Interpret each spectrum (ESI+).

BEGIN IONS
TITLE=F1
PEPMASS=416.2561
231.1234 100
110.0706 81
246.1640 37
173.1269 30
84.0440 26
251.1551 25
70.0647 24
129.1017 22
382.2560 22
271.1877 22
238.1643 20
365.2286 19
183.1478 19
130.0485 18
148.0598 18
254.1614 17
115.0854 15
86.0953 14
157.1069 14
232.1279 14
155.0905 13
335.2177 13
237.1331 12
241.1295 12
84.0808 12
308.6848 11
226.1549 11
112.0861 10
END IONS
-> Fragments with one fitting formula: 157.1069 C6H13N4O+, 148.0598 C5H10NO4+, 130.0485 C5H8NO3+, 115.0854 C5H11N2O+, 112.0861 C5H10N3+, 110.0706 C5H8N3+, 86.0953 C5H12N+, 84.0808 C5H10N+, 84.0440 C4H6NO+, 70.0647 C4H8N+. Often a marker: 110.0706 (histidine immonium), 84.0440 (glutamate or glutamine fragment), 70.0647 (proline immonium); isomers are possible. tR 0.6 min.

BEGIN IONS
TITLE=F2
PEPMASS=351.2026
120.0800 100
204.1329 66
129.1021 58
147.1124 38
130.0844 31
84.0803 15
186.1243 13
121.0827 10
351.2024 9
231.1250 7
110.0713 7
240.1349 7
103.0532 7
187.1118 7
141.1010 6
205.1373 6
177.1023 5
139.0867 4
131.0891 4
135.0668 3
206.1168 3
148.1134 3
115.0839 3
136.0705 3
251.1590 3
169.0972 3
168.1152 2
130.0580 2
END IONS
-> Likely phenylalanylglycyllysine, NCCCCC(NC(=O)CNC(=O)C(N)Cc1ccccc1)C(=O)O or a close isomer (C17H26N4O4, [M+H]+). Likely class: Polypeptides. tR 0.7 min.
Annotated peaks: 351.2024 precursor; 204.1329 C8H18N3O3+; 147.1124 C6H15N2O2+; 141.1010 C7H13N2O+; 139.0867 C7H11N2O+; 120.0800 C8H10N+; 110.0713 C5H8N3+; 103.0532 C8H7+; 84.0803 C5H10N+
Candidates for C17H26N4O4 [M+H]+, with the chance of each: phenylalanylglycyllysine, NCCCCC(NC(=O)CNC(=O)C(N)Cc1ccccc1)C(=O)O 0.73; other 0.27

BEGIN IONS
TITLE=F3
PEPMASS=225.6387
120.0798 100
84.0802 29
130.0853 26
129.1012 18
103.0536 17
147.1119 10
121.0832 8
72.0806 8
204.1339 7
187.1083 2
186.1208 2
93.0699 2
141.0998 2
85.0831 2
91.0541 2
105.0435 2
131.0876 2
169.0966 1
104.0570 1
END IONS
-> Not annotated. tR 0.7 min.

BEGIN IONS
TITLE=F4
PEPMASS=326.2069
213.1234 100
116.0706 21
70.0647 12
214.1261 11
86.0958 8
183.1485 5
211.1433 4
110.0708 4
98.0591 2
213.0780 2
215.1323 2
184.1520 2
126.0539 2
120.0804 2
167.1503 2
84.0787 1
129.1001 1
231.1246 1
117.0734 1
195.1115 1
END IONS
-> Ion formula C16H28N3O4+; adduct and structure open. tR 0.7 min.

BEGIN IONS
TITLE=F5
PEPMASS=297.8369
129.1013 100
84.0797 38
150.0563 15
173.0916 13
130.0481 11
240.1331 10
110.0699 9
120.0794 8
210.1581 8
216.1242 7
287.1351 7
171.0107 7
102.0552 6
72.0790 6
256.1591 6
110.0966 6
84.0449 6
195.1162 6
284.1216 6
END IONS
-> Fragments with one fitting formula: 84.0797 C5H10N+. Often a marker: 84.0797 (lysine or pipecolate immonium); isomers are possible. tR 0.8 min.

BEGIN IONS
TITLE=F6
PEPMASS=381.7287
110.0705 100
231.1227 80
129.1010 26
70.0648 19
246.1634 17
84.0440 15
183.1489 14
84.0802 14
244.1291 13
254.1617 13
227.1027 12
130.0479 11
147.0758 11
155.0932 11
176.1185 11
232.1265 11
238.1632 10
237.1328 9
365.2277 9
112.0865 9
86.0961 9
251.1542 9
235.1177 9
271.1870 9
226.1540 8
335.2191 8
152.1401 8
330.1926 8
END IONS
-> Fragments with one fitting formula: 147.0758 C5H11N2O3+, 112.0865 C5H10N3+, 110.0705 C5H8N3+, 86.0961 C5H12N+, 84.0802 C5H10N+, 84.0440 C4H6NO+, 70.0648 C4H8N+. Often a marker: 110.0705 (histidine immonium), 70.0648 (proline immonium); isomers are possible. tR 0.8 min.

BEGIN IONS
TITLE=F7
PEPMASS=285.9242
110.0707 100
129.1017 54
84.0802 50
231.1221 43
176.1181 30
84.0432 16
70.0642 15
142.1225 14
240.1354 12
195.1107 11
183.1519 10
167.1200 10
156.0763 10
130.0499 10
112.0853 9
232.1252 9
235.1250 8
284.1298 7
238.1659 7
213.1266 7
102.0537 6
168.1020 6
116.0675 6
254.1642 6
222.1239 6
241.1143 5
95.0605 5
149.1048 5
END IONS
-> Fragments with one fitting formula: 84.0802 C5H10N+, 84.0432 C4H6NO+, 70.0642 C4H8N+. Often a marker: 84.0802 (lysine or pipecolate immonium), 84.0432 (glutamate or glutamine fragment); isomers are possible. tR 0.9 min.

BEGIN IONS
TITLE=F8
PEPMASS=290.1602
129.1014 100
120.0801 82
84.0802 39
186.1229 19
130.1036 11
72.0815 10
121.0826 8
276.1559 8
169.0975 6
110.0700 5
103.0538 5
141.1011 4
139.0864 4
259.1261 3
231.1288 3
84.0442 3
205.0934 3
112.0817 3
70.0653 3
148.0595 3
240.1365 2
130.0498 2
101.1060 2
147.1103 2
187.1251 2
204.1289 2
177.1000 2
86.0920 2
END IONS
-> Ranked ion formulas (unconfirmed): C14H20N5O2+ 0.55. Top candidate: [M+H]+ of C14H19N5O2. Under C14H20N5O2+: peaks explained: 186.1229 C8H16N3O2+, 141.1011 C7H13N2O+, 139.0864 C7H11N2O+, 120.0801 C8H10N+, 110.0700 C5H8N3+, 103.0538 C8H7+, 84.0802 C5H10N+. tR 0.9 min.

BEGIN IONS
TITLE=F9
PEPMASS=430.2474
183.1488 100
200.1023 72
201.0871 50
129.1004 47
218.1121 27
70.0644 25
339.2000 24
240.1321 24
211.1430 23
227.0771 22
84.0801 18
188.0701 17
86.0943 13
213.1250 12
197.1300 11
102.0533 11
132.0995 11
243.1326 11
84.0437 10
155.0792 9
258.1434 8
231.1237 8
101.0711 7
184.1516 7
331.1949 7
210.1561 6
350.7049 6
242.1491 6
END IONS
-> Fragments with one fitting formula: 84.0801 C5H10N+, 84.0437 C4H6NO+, 70.0644 C4H8N+. Often a marker: 84.0801 (lysine or pipecolate immonium), 70.0644 (proline immonium); isomers are possible. tR 0.9 min.

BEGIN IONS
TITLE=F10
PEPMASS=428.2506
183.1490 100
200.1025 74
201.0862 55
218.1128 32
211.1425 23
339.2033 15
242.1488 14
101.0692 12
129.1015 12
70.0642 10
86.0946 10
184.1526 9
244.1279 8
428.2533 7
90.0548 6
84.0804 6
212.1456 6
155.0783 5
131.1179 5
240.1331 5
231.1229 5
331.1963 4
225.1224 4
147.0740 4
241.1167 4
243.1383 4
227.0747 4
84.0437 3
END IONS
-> Tentatively CC(C)CC(NC(=O)C1CCCN1)C(=O)NC(CCC(N)=O)C(=O)NC(C)C(=O)O or a related isomer (C19H33N5O6, [M+H]+). Likely class: Polypeptides. tR 0.9 min.
Annotated peaks: 331.1963 C14H27N4O5+ (loss of C5H7NO); 244.1279 C10H18N3O4+; 242.1488 C11H20N3O3+; 241.1167 C11H17N2O4+; 240.1331 C11H18N3O3+; 231.1229 C12H15N4O+; 225.1224 C11H17N2O3+; 218.1128 C8H16N3O4+; 211.1425 C11H19N2O2+; 201.0862 C8H13N2O4+; 200.1025 C8H14N3O3+; 183.1490 C10H19N2O+; 131.1179 C6H15N2O+; 90.0548 C3H8NO2+; 84.0804 C5H10N+; 70.0642 C4H8N+
Candidates for C19H33N5O6 [M+H]+, with the chance of each: CC(C)CC(NC(=O)C1CCCN1)C(=O)NC(CCC(N)=O)C(=O)NC(C)C(=O)O 0.32; CCC(C)C(NC(=O)C1CCCN1)C(=O)NC(CCC(N)=O)C(=O)NC(C)C(=O)O 0.25; other 0.43

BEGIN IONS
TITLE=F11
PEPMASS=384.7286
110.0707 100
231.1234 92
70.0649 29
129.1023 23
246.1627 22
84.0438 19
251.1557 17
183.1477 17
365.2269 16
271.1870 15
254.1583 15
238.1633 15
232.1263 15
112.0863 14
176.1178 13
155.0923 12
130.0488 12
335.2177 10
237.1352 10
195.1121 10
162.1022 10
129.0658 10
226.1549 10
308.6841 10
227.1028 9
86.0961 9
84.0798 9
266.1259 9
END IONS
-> Fragments with one fitting formula: 130.0488 C5H8NO3+, 112.0863 C5H10N3+, 110.0707 C5H8N3+, 86.0961 C5H12N+, 84.0798 C5H10N+, 84.0438 C4H6NO+, 70.0649 C4H8N+. Often a marker: 110.0707 (histidine immonium), 84.0438 (glutamate or glutamine fragment), 70.0649 (proline immonium); isomers are possible. tR 1.0 min.

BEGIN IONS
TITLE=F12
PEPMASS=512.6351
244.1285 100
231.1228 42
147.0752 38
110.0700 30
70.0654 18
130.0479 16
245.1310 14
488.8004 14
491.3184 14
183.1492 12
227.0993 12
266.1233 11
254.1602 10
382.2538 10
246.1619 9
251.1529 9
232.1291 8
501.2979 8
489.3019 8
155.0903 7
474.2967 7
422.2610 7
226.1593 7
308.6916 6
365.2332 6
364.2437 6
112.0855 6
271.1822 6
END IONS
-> Fragments with one fitting formula: 147.0752 C5H11N2O3+, 110.0700 C5H8N3+, 70.0654 C4H8N+. Often a marker: 110.0700 (histidine immonium), 70.0654 (proline immonium); isomers are possible. tR 1.0 min.

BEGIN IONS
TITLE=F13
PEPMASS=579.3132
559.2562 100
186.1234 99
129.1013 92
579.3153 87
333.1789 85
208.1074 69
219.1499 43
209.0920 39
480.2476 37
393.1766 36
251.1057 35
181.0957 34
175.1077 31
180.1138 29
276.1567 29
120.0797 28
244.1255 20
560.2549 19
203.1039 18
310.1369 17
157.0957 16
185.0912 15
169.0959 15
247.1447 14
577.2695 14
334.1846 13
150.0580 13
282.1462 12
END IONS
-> Fragments with one fitting formula: 120.0797 C8H10N+. Often a marker: 120.0797 (phenylalanine immonium); isomers are possible. tR 1.0 min.

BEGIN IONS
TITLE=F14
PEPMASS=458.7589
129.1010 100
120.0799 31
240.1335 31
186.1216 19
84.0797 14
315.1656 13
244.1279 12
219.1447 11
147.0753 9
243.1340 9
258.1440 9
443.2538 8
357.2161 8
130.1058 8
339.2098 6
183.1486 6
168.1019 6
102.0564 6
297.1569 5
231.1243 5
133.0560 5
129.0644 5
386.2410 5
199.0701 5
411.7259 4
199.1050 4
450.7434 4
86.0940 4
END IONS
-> Fragments with one fitting formula: 147.0753 C5H11N2O3+, 120.0799 C8H10N+, 84.0797 C5H10N+. Often a marker: 120.0799 (phenylalanine immonium); isomers are possible. tR 1.0 min.

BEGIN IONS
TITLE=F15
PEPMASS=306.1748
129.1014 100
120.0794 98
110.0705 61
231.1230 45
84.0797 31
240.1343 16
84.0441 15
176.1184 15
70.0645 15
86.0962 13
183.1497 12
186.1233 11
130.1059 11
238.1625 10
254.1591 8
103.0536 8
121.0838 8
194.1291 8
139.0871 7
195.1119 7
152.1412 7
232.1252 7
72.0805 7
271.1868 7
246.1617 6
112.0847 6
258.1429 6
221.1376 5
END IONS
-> Fragments with one fitting formula: 110.0705 C5H8N3+, 103.0536 C8H7+, 86.0962 C5H12N+, 84.0797 C5H10N+, 84.0441 C4H6NO+, 72.0805 C4H10N+, 70.0645 C4H8N+. Often a marker: 110.0705 (histidine immonium), 84.0797 (lysine or pipecolate immonium), 84.0441 (glutamate or glutamine fragment); isomers are possible. tR 1.0 min.

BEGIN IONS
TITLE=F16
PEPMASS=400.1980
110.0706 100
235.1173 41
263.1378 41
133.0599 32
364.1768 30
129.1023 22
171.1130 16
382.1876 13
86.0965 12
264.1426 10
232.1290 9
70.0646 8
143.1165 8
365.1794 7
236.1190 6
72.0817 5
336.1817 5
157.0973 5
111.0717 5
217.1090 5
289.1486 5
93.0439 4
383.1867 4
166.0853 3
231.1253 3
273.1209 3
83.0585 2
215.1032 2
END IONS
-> Likely NC(Cc1cnc[nH]1)C(=O)N1CCCC1C(=O)NC(Cc1ccccc1)C(=O)O or a close isomer (C20H25N5O4, [M+H]+). Likely class: Polypeptides. tR 1.1 min.
Annotated peaks: 263.1378 C14H19N2O3+; 235.1173 C11H15N4O2+; 143.1165 C7H15N2O+; 133.0599 C4H9N2O3+; 110.0706 C5H8N3+; 86.0965 C5H12N+; 70.0646 C4H8N+
Candidates for C20H25N5O4 [M+H]+, with the chance of each: NC(Cc1cnc[nH]1)C(=O)N1CCCC1C(=O)NC(Cc1ccccc1)C(=O)O 0.74; other 0.26

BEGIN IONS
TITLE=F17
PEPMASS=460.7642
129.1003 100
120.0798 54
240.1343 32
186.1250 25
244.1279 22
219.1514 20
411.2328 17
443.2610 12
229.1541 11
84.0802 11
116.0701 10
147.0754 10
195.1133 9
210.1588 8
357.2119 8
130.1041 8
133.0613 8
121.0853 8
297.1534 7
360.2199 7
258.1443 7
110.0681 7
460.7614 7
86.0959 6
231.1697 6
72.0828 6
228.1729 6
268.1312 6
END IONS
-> Fragments with one fitting formula: 147.0754 C5H11N2O3+, 120.0798 C8H10N+, 116.0701 C5H10NO2+, 86.0959 C5H12N+, 84.0802 C5H10N+. Often a marker: 120.0798 (phenylalanine immonium); isomers are possible. tR 1.1 min.

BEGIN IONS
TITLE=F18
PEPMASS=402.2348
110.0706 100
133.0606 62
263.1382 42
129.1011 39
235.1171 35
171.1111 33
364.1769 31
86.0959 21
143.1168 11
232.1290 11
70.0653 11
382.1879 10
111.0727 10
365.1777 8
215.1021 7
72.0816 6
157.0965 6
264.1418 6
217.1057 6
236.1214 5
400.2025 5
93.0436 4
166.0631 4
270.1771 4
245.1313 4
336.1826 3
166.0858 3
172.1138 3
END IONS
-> Fragments with one fitting formula: 157.0965 C7H13N2O2+, 143.1168 C7H15N2O+, 110.0706 C5H8N3+, 86.0959 C5H12N+, 70.0653 C4H8N+. Often a marker: 110.0706 (histidine immonium), 86.0959 (leucine or isoleucine immonium); isomers are possible. tR 1.1 min.

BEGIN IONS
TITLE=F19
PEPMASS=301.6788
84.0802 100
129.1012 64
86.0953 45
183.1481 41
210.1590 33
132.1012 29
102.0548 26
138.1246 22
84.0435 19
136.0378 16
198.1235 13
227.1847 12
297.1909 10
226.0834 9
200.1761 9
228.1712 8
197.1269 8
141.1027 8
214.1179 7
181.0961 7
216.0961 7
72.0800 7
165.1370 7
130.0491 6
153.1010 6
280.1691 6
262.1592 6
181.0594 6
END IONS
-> Fragments with one fitting formula: 86.0953 C5H12N+, 84.0802 C5H10N+, 84.0435 C4H6NO+, 72.0800 C4H10N+. Often a marker: 86.0953 (leucine or isoleucine immonium), 84.0802 (lysine or pipecolate immonium), 84.0435 (glutamate or glutamine fragment); isomers are possible. tR 1.1 min.

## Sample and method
Source given for the study: food metagenome
Acquired on: maXis
Study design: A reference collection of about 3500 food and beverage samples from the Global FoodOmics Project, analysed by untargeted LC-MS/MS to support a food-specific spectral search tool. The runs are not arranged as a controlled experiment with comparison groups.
Extract: ethanol
Method: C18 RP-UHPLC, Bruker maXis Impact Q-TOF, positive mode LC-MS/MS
Material: food and beverage
Dataset: Global Foodomics dataset 3500
